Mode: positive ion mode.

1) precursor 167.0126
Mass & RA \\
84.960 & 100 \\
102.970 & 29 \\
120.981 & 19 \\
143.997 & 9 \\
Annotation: Likely inorganic or metal-containing ion. (p = 0.80). Observed at 7.3 min.

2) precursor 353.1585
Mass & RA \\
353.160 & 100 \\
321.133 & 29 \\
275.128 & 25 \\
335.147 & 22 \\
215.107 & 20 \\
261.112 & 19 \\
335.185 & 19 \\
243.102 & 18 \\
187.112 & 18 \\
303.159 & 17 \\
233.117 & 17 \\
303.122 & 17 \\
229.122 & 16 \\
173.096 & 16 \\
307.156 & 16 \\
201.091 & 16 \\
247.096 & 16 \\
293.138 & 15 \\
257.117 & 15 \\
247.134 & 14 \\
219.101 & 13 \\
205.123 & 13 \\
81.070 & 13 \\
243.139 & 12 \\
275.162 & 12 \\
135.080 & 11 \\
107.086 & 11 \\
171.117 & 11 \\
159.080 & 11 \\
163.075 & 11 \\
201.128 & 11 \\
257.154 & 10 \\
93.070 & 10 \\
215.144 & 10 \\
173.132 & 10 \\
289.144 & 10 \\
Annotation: C18H25O7+; most likely C18H24O7 as [M+H]+. No structure assigned. A better scan would help confirm this. (p = 0.84). Observed at 7.3 min.
Fragment ions: 353.160 = precursor; 321.133 = C17H21O6+; 303.122 = C17H19O5+; 293.138 = C16H21O5+; 289.144 = C17H21O4+; 275.128 = C16H19O4+; 261.112 = C15H17O4+; 257.154 = C17H21O2+; 257.117 = C16H17O3+; 247.096 = C14H15O4+; 243.139 = C16H19O2+; 243.102 = C15H15O3+; 233.117 = C14H17O3+; 229.122 = C15H17O2+; 219.101 = C13H15O3+; 215.107 = C14H15O2+; 205.123 = C13H17O2+; 201.128 = C14H17O+; 201.091 = C13H13O2+; 187.112 = C13H15O+; 173.132 = C13H17+; 173.096 = C12H13O+; 171.117 = C13H15+; 163.075 = C10H11O2+; 159.080 = C11H11O+; 135.080 = C9H11O+; 107.086 = C8H11+; 93.070 = C7H9+; 81.070 = C6H9+

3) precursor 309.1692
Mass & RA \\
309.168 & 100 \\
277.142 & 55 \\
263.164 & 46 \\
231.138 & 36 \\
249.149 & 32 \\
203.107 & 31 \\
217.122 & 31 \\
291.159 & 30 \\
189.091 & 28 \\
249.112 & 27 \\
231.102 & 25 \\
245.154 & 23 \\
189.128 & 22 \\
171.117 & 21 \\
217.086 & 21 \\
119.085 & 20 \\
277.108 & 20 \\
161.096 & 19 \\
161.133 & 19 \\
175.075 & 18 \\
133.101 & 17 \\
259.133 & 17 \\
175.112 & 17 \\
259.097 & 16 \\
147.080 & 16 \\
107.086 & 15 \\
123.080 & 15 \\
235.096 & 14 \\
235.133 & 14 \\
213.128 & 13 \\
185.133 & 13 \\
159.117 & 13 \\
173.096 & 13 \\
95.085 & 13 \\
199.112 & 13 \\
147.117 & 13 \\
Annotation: Ion formula C17H25O5+; adduct and structure open. (p = 1.00). Observed at 7.7 min.
Fragment ions: 309.168 = precursor; 291.159 = C17H23O4+; 263.164 = C16H23O3+; 259.133 = C16H19O3+; 249.149 = C15H21O3+; 249.112 = C14H17O4+; 245.154 = C16H21O2+; 235.133 = C14H19O3+; 235.096 = C13H15O4+; 231.138 = C15H19O2+; 231.102 = C14H15O3+; 217.122 = C14H17O2+; 213.128 = C15H17O+; 203.107 = C13H15O2+; 199.112 = C14H15O+; 189.128 = C13H17O+; 189.091 = C12H13O2+; 185.133 = C14H17+; 175.112 = C12H15O+; 175.075 = C11H11O2+; 173.096 = C12H13O+; 171.117 = C13H15+; 161.133 = C12H17+; 161.096 = C11H13O+; 159.117 = C12H15+; 147.117 = C11H15+; 147.080 = C10H11O+; 133.101 = C10H13+; 123.080 = C8H11O+; 119.085 = C9H11+; 107.086 = C8H11+; 95.085 = C7H11+

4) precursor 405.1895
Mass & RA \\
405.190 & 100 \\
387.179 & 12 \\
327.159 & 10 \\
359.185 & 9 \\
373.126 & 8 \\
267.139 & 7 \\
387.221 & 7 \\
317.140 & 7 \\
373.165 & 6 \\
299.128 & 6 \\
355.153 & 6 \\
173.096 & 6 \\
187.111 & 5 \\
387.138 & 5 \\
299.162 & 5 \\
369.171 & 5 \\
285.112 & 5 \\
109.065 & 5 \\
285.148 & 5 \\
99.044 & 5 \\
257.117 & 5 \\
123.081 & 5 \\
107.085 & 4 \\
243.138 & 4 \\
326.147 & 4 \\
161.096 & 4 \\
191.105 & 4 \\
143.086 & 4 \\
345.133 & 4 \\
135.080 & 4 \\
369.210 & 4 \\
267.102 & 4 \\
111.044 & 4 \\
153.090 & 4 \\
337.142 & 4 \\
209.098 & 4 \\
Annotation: Ion formula C22H29O7+; adduct and structure open. A better scan would help confirm this. (p = 0.96). Observed at 7.6 min.
Fragment ions: 405.190 = precursor; 373.165 = C21H25O6+; 369.171 = C22H25O5+; 359.185 = C21H27O5+; 345.133 = C19H21O6+; 327.159 = C20H23O4+; 299.128 = C18H19O4+; 285.148 = C18H21O3+; 285.112 = C17H17O4+; 267.139 = C18H19O2+; 257.117 = C16H17O3+; 243.138 = C16H19O2+; 187.111 = C13H15O+; 173.096 = C12H13O+; 161.096 = C11H13O+; 153.090 = C9H13O2+; 143.086 = C11H11+; 135.080 = C9H11O+; 123.081 = C8H11O+; 111.044 = C6H7O2+; 109.065 = C7H9O+; 107.085 = C8H11+; 99.044 = C5H7O2+

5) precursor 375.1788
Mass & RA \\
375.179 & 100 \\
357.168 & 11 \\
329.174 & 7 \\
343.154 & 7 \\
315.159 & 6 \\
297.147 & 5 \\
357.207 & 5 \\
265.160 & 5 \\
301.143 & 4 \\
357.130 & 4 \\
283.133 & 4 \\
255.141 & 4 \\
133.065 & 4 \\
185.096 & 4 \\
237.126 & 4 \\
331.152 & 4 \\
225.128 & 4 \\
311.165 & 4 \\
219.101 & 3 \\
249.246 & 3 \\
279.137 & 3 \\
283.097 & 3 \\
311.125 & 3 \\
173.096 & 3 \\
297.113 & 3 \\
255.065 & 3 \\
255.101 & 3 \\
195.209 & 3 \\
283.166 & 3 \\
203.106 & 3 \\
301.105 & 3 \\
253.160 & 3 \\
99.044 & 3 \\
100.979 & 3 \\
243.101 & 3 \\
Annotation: Ion formula probably C21H27O6+. A better scan would help confirm this. (p = 0.84). Observed at 7.8 min.
Fragment ions: 375.179 = precursor; 343.154 = C20H23O5+; 329.174 = C20H25O4+; 315.159 = C19H23O4+; 311.165 = C20H23O3+; 301.143 = C18H21O4+; 283.133 = C18H19O3+; 279.137 = C19H19O2+; 265.160 = C19H21O+; 255.101 = C16H15O3+; 243.101 = C15H15O3+; 225.128 = C16H17O+; 219.101 = C13H15O3+; 203.106 = C13H15O2+; 185.096 = C13H13O+; 173.096 = C12H13O+; 133.065 = C9H9O+; 99.044 = C5H7O2+

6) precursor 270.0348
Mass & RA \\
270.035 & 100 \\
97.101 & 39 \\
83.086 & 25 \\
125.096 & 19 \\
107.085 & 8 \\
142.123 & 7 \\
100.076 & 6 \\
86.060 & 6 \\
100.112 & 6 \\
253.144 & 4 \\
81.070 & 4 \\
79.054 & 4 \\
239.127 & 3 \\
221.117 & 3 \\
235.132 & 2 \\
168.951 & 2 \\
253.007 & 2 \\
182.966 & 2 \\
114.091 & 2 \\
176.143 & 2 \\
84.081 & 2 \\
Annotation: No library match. Formula candidates: C12H13ClNO2S+, score 0.82. If right, neutral C12H12ClNO2S, [M+H]+. Under C12H13ClNO2S+: fragment formulas: 182.966 C8H4ClOS+, 107.085 C8H11+, 100.076 C5H10NO+, 86.060 C4H8NO+, 84.081 C5H10N+, 83.086 C6H11+, 81.070 C6H9+, 79.054 C6H7+. Observed at 7.7 min.

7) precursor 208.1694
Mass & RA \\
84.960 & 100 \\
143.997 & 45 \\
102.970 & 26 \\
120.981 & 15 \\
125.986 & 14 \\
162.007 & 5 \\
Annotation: Ion formula probably C13H22NO+. A better scan would help confirm this. Much of the strong signal is not assigned to this ion. Observed at 7.5 min.

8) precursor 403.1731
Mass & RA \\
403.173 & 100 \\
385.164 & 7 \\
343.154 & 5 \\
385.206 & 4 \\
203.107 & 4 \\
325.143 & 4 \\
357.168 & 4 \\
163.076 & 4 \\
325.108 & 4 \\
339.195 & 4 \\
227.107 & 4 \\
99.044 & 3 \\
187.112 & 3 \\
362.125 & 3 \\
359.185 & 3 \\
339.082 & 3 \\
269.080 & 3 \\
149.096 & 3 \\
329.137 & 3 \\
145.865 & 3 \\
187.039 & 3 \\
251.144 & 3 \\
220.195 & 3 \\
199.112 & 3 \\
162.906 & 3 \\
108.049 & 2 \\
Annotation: Ion formula probably C20H28NaO7+. Another ion of the same compound would help confirm this. Observed at 7.6 min.

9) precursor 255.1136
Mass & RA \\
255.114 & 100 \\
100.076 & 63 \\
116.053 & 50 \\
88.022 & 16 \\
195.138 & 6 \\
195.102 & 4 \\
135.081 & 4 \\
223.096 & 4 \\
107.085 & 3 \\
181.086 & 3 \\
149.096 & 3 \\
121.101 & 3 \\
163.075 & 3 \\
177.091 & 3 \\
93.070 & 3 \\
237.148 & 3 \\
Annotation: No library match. Formula: undetermined. Small ions: 135.081 C9H11O+, 107.085 C8H11+, 100.076 C5H10NO+. Observed at 7.3 min.

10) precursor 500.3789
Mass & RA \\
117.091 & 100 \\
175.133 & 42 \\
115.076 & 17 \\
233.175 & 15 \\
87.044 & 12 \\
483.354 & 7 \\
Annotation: Likely PPG (8), CC(O)COC(C)COC(C)COC(C)COC(C)COC(C)COC(C)COC(C)CO (C24H50O9, [M+NH4]+). Class: Organooxygen compounds. (p = 0.76). Observed at 7.8 min.
Fragment ions: 483.354 = C24H51O9+; 233.175 = C12H25O4+; 175.133 = C9H19O3+; 117.091 = C6H13O2+; 115.076 = C6H11O2+; 87.044 = C4H7O2+
Possible structures for C24H50O9 [M+NH4]+ (probability): PPG (8), CC(O)COC(C)COC(C)COC(C)COC(C)COC(C)COC(C)COC(C)CO: 0.76; OCCCOCCCOCCCOCCCOCCCOCCCOCCCOCCCO: 0.05; CC(O)COC(C)COC(C)COC(C)COCC(C)OCC(C)OCC(C)OCC(C)O: 0.04; something else: 0.15

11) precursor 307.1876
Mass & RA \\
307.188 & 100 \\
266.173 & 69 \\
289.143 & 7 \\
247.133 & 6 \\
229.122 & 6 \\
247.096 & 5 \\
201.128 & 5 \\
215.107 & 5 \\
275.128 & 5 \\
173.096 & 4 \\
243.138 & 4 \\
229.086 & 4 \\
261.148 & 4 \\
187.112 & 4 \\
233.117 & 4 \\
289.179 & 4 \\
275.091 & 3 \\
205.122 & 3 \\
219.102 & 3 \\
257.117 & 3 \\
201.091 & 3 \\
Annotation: Ion formula probably C16H28NaO4+. Another ion of the same compound would help confirm this. Observed at 7.4 min.

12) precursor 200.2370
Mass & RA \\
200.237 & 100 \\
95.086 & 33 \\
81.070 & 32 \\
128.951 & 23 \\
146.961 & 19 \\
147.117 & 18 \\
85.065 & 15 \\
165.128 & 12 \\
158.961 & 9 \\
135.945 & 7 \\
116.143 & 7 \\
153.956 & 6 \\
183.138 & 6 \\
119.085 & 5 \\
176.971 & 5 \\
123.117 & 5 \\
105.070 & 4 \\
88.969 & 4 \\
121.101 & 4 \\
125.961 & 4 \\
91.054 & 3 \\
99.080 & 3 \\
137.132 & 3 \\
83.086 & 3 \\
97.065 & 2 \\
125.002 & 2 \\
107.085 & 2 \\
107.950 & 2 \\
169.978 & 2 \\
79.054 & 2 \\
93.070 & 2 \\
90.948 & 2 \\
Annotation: Ion formula probably C13H30N+. Observed at 7.8 min.

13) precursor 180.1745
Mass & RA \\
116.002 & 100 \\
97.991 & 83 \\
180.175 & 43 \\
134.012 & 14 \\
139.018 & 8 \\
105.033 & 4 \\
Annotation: Ion formula C12H22N+; adduct and structure open. A better scan would help confirm this. Much of the strong signal is not assigned to this ion. Observed at 7.4 min.

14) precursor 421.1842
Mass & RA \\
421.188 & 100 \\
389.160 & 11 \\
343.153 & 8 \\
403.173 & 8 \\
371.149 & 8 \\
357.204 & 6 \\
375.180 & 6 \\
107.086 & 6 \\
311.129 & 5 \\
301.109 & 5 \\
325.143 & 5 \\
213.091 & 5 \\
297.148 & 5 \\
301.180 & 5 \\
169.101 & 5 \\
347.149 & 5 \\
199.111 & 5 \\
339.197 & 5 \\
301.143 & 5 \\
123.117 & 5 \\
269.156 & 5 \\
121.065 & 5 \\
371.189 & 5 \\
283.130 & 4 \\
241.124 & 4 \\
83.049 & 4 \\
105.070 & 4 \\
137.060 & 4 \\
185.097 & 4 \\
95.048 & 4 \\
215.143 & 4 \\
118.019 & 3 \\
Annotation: Ion formula probably C22H29O8+. A better scan would help confirm this. (p = 0.81). Observed at 7.6 min.
Fragment ions: 421.188 = precursor; 389.160 = C21H25O7+; 375.180 = C21H27O6+; 371.149 = C21H23O6+; 347.149 = C19H23O6+; 343.153 = C20H23O5+; 325.143 = C20H21O4+; 311.129 = C19H19O4+; 301.180 = C19H25O3+; 301.143 = C18H21O4+; 297.148 = C19H21O3+; 215.143 = C15H19O+; 213.091 = C14H13O2+; 199.111 = C14H15O+; 185.097 = C13H13O+; 169.101 = C13H13+; 137.060 = C8H9O2+; 123.117 = C9H15+; 121.065 = C8H9O+; 107.086 = C8H11+; 105.070 = C8H9+; 95.048 = C6H7O+; 83.049 = C5H7O+

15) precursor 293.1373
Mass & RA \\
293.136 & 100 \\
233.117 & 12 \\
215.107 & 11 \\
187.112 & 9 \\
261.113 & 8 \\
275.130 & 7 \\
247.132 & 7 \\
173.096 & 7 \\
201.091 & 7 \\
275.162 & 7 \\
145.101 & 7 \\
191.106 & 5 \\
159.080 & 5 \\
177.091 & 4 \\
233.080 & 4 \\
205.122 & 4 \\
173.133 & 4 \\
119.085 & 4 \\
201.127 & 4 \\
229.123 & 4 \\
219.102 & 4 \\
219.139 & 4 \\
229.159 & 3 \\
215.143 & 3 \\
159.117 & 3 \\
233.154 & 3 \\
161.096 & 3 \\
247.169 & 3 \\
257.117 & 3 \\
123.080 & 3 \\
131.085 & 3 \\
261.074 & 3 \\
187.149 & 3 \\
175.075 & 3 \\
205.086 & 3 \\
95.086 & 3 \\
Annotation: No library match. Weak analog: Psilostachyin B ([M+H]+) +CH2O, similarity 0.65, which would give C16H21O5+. Formula: undetermined. Losses from the precursor: 2 H2O to 257.117, CH2O2 to 247.132, C2H4O2 to 233.117, C5H8O4 to 161.096. Small ions: 173.133 C13H17+, 159.117 C12H15+, 145.101 C11H13+, 131.085 C10H11+, 123.080 C8H11O+, 119.085 C9H11+, 95.086 C7H11+. Observed at 7.3 min.

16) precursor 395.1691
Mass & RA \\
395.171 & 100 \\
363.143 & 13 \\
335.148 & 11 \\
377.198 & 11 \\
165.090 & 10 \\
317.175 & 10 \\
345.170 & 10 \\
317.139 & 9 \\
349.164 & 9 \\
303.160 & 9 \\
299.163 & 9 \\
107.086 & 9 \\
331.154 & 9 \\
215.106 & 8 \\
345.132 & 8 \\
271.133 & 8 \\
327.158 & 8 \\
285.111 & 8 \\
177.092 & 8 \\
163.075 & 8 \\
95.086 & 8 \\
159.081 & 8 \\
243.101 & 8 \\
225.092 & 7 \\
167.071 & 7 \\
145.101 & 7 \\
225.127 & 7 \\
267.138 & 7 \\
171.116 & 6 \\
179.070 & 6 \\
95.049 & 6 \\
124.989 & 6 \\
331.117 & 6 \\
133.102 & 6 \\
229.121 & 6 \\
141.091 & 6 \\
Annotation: Ion formula probably C20H27O8+. A better scan would help confirm this. (p = 0.62). Observed at 7.6 min.
Fragment ions: 395.171 = precursor; 363.143 = C19H23O7+; 349.164 = C19H25O6+; 335.148 = C18H23O6+; 331.154 = C19H23O5+; 331.117 = C18H19O6+; 317.175 = C19H25O4+; 317.139 = C18H21O5+; 303.160 = C18H23O4+; 285.111 = C17H17O4+; 271.133 = C17H19O3+; 267.138 = C18H19O2+; 243.101 = C15H15O3+; 225.127 = C16H17O+; 215.106 = C14H15O2+; 179.070 = C10H11O3+; 177.092 = C11H13O2+; 171.116 = C13H15+; 167.071 = C9H11O3+; 165.090 = C10H13O2+; 163.075 = C10H11O2+; 159.081 = C11H11O+; 145.101 = C11H13+; 141.091 = C8H13O2+; 133.102 = C10H13+; 107.086 = C8H11+; 95.086 = C7H11+; 95.049 = C6H7O+

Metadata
Source given for the study: environmental samples
Instrument: Q Exactive
Preparation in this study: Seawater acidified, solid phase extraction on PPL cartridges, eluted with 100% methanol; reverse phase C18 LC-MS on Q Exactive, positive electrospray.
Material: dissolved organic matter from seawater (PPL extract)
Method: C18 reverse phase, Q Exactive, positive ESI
Extract: solid phase extraction (PPL), methanol
Dataset: Lab ETNP 2017 and 2018
Repository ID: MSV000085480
